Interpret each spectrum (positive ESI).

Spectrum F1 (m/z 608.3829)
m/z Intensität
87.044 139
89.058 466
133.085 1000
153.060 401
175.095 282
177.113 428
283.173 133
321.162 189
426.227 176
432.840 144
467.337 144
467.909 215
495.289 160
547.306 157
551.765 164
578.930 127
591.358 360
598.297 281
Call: [M+NH4]+ of C26H54O14, probably HO-PEG13-OH, OCCOCCOCCOCCOCCOCCOCCOCCOCCOCCOCCOCCOCCO. RT 12.0 min.

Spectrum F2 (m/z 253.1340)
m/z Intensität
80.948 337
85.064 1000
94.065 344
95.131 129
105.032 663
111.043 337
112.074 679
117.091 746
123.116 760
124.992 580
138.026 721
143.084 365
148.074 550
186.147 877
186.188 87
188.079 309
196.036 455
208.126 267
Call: No annotation. RT 12.0 min.

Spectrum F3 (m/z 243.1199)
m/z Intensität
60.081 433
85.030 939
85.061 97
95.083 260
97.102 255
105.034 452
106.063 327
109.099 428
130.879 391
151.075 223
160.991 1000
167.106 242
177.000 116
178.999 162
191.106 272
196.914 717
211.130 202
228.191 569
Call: No annotation. RT 12.0 min.

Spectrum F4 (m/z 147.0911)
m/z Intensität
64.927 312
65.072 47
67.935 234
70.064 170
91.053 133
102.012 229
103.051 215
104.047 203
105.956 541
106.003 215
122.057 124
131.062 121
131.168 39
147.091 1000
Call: Tentative composition C9H11N2+. This scan alone may not settle the call. Some main peaks are unassigned, so the spectrum may be mixed. RT 12.0 min.

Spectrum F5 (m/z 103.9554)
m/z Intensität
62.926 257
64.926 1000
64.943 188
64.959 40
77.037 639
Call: Likely inorganic or metal-containing ion. RT 12.0 min.

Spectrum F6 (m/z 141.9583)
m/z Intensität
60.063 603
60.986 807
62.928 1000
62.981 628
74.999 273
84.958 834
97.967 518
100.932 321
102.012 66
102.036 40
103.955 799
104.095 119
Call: Likely inorganic or metal-containing ion. RT 12.0 min.

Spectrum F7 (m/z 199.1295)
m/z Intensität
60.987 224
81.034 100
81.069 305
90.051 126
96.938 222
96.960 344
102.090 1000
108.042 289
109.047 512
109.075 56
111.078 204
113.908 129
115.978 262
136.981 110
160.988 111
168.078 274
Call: Unassigned. RT 12.0 min.

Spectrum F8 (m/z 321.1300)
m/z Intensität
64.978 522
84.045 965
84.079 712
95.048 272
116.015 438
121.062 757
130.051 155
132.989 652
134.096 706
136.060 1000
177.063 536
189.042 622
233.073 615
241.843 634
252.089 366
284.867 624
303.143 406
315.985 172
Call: No annotation. RT 12.0 min.

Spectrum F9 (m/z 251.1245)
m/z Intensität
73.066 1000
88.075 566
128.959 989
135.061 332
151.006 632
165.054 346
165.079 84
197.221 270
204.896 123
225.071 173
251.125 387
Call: No annotation. RT 12.1 min.

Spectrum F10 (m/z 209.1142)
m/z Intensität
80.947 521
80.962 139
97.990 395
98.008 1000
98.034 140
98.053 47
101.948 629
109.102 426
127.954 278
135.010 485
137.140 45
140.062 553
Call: Tentative composition C10H18NaO3+. This scan alone may not settle the call. Some main peaks are unassigned, so the spectrum may be mixed. RT 12.1 min.

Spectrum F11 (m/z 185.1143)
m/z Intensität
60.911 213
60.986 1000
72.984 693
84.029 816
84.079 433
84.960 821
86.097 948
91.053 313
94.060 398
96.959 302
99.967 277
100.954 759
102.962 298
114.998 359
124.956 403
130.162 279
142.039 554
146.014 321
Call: Not annotated. RT 12.1 min.

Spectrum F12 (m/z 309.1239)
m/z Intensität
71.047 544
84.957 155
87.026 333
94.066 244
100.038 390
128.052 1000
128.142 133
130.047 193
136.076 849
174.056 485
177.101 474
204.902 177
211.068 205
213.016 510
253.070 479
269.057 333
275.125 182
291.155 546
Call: No annotation. RT 12.1 min.

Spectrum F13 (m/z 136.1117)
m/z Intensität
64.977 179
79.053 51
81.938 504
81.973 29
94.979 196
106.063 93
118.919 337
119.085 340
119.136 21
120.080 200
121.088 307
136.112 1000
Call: Composition C9H14N+; not identified further. RT 12.2 min.

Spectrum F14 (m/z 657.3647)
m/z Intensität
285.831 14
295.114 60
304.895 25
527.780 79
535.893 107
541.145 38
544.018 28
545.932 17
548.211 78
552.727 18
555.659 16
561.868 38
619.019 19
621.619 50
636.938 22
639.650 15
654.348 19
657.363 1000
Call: Tentative composition C28H58NaO15+. This ion alone may not settle the call. RT 12.2 min.

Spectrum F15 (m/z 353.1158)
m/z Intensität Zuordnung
70.065 152 C4H8N+
73.027 98
74.005 78 C2H4NS+
77.042 121 C3H9S+
89.017 93 C2H5N2S+
91.055 304 C7H7+
100.040 207 C4H6NO2+
128.053 677 C6H10NS+
129.057 103
136.075 222 C8H10NO+
136.953 88 C2HO5S+
160.042 321 C6H10NO2S+
161.043 121
164.053 81 C9H10NS+
174.058 1000 C7H12NO2S+
177.103 104 C10H13N2O+
217.060 72 C11H9N2O3+
283.785 91
Call: Tentative composition C16H21N2O5S+. RT 12.2 min.
Possible structures for C16H20N2O5S [M+H]+ (probability): Benzylpenicilloic acid, CC1(C)SC(C(NC(=O)Cc2ccccc2)C(=O)O)NC1C(=O)O: 36%; something else: 64%

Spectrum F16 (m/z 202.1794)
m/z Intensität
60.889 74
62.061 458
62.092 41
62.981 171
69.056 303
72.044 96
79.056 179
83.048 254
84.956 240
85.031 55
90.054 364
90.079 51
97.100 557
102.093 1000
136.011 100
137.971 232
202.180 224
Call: Composition C11H24NO2+; not identified further. This scan alone may not settle the call. RT 12.2 min.

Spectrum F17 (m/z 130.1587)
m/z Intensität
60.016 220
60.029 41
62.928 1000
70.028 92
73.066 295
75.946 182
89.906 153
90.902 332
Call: Tentative composition C8H20N+. Some main peaks are unassigned, so the spectrum may be mixed. RT 12.3 min.

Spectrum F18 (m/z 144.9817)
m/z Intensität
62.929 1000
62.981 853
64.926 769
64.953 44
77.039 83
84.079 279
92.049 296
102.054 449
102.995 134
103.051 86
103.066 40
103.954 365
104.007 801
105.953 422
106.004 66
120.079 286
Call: Likely inorganic or metal-containing ion. RT 12.3 min.

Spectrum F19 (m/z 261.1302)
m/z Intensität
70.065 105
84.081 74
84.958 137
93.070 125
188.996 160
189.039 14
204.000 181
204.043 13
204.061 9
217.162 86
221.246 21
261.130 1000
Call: Not annotated. RT 12.3 min.

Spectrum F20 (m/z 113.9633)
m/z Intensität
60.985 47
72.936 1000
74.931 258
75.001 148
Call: Likely inorganic or metal-containing ion. RT 12.3 min.

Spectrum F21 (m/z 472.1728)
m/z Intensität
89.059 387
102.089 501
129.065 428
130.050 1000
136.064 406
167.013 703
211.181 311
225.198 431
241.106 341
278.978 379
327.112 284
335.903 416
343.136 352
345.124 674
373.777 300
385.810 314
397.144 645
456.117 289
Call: No confident match or formula. RT 12.4 min.

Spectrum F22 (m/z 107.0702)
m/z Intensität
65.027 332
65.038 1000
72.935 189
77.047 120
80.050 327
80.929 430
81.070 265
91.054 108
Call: Tentative composition C4H11O3+. Some main peaks are unassigned, so the spectrum may be mixed. RT 12.4 min.

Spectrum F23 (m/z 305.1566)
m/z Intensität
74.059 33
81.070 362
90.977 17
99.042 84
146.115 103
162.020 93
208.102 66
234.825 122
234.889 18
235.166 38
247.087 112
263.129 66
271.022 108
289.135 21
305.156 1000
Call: Unassigned. RT 12.4 min.

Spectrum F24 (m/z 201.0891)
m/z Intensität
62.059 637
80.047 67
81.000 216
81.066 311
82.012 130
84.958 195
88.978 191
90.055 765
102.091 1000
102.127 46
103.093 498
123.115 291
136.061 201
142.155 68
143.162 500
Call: No annotation. RT 12.4 min.

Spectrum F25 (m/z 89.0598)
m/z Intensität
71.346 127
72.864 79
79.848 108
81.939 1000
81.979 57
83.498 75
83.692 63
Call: Tentative composition C4H9O2+. This ion alone may not settle the call. Some main peaks are unassigned, so the spectrum may be mixed. RT 12.4 min.

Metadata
Sample origin: Homo sapiens
Acquired on: 6540 Q-TOF LC/MS
Study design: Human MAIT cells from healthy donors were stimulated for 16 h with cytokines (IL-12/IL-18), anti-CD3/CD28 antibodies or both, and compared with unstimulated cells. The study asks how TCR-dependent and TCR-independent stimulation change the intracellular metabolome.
Sample metadata: time: 16 h; treatment: IL-12/IL-18 plus anti-CD3/CD28; material: MAIT cells (CD161+ TCR Va7.2+), intracellular extract
Project: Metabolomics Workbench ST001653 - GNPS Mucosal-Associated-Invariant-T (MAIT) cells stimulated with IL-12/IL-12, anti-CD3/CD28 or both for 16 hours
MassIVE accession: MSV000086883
